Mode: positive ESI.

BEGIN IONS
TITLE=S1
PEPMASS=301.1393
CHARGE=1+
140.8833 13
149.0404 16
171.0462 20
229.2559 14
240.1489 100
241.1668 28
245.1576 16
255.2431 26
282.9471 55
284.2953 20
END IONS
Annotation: Ion formula probably C16H22NaO4+. This scan alone may not settle the call. Elutes at 24.4 min.

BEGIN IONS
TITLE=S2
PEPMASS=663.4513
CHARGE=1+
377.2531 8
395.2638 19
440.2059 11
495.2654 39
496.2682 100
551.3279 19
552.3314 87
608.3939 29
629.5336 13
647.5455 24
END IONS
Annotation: [M+H]+ of C42H63O4P; best candidate, uncertain: Tris(2,4-di-tert-butylphenyl)phosphate, CC(C)(C)c1ccc(OP(=O)(Oc2ccc(C(C)(C)C)cc2C(C)(C)C)Oc2ccc(C(C)(C)C)cc2C(C)(C)C)c(C(C)(C)C)c1. Elutes at 25.0 min.

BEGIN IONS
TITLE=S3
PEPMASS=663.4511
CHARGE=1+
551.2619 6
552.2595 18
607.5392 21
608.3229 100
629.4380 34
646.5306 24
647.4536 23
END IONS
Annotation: Composition C42H64O4P+; not identified further. This scan alone may not settle the call. Some main peaks are unassigned, so the spectrum may be mixed. Elutes at 24.3 min.

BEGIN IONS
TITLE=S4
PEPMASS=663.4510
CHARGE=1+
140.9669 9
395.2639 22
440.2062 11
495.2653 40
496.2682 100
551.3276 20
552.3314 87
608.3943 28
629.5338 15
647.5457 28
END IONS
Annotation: [M+H]+ of C42H63O4P; best candidate, uncertain: Tris(2,4-di-tert-butylphenyl)phosphate, CC(C)(C)c1ccc(OP(=O)(Oc2ccc(C(C)(C)C)cc2C(C)(C)C)Oc2ccc(C(C)(C)C)cc2C(C)(C)C)c(C(C)(C)C)c1. Elutes at 24.1 min.

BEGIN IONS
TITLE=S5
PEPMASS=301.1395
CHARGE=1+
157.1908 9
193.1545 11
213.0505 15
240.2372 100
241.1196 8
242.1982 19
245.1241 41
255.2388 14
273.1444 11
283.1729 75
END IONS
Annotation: Ion formula probably C16H22NaO4+. This scan alone may not settle the call. Elutes at 25.2 min.

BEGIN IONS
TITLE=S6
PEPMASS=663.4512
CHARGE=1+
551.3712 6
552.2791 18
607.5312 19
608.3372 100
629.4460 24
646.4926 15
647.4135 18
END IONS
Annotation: Composition C42H64O4P+; not identified further. This scan alone may not settle the call. Some main peaks are unassigned, so the spectrum may be mixed. Elutes at 23.9 min.

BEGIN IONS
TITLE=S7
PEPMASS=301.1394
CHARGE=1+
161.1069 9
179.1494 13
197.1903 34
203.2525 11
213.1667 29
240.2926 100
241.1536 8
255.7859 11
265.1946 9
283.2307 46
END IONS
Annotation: Ion formula probably C16H22NaO4+. This scan alone may not settle the call. Elutes at 24.3 min.

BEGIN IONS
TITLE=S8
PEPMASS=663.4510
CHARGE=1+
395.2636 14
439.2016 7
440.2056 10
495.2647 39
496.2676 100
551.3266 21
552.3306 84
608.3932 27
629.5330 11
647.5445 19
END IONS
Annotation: [M+H]+ of C42H63O4P; best candidate, uncertain: Tris(2,4-di-tert-butylphenyl)phosphate, CC(C)(C)c1ccc(OP(=O)(Oc2ccc(C(C)(C)C)cc2C(C)(C)C)Oc2ccc(C(C)(C)C)cc2C(C)(C)C)c(C(C)(C)C)c1. Some main peaks are unassigned, so the spectrum may be mixed. Elutes at 25.2 min.

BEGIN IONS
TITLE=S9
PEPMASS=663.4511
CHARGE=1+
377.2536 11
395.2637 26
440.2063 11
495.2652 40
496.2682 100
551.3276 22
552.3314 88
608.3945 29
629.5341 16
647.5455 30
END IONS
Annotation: [M+H]+ of C42H63O4P; best candidate, uncertain: Tris(2,4-di-tert-butylphenyl)phosphate, CC(C)(C)c1ccc(OP(=O)(Oc2ccc(C(C)(C)C)cc2C(C)(C)C)Oc2ccc(C(C)(C)C)cc2C(C)(C)C)c(C(C)(C)C)c1. Some main peaks are unassigned, so the spectrum may be mixed. Elutes at 24.3 min.

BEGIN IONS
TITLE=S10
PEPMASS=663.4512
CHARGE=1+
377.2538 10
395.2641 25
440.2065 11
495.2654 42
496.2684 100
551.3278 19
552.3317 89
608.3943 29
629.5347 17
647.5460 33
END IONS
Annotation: [M+H]+ of C42H63O4P; best candidate, uncertain: Tris(2,4-di-tert-butylphenyl)phosphate, CC(C)(C)c1ccc(OP(=O)(Oc2ccc(C(C)(C)C)cc2C(C)(C)C)Oc2ccc(C(C)(C)C)cc2C(C)(C)C)c(C(C)(C)C)c1. Some main peaks are unassigned, so the spectrum may be mixed. Elutes at 24.7 min.

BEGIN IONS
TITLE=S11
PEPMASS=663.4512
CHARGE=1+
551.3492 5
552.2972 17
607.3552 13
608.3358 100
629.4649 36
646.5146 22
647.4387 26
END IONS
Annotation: Composition C42H64O4P+; not identified further. This scan alone may not settle the call. Some main peaks are unassigned, so the spectrum may be mixed. Elutes at 24.5 min.

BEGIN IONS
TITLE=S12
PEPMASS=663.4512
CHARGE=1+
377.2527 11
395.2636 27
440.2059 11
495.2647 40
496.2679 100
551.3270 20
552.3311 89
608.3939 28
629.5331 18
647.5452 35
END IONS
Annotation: Ion formula probably C42H64O4P+. Some main peaks are unassigned, so the spectrum may be mixed. Elutes at 24.5 min.

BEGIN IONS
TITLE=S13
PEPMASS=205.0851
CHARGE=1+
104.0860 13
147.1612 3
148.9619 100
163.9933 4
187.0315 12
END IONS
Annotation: Ion formula probably C12H13O3+. This scan alone may not settle the call. Some main peaks are unassigned, so the spectrum may be mixed. Elutes at 24.1 min.

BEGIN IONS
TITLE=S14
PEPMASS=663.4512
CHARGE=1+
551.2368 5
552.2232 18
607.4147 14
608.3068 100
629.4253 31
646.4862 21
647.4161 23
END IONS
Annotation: Composition C42H64O4P+; not identified further. This scan alone may not settle the call. Some main peaks are unassigned, so the spectrum may be mixed. Elutes at 24.7 min.

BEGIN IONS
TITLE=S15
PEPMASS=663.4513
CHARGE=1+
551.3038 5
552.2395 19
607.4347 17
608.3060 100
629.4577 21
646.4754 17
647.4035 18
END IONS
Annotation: Composition C42H64O4P+; not identified further. This scan alone may not settle the call. Some main peaks are unassigned, so the spectrum may be mixed. Elutes at 25.0 min.

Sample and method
Acquired on: LTQ Velos ETD
This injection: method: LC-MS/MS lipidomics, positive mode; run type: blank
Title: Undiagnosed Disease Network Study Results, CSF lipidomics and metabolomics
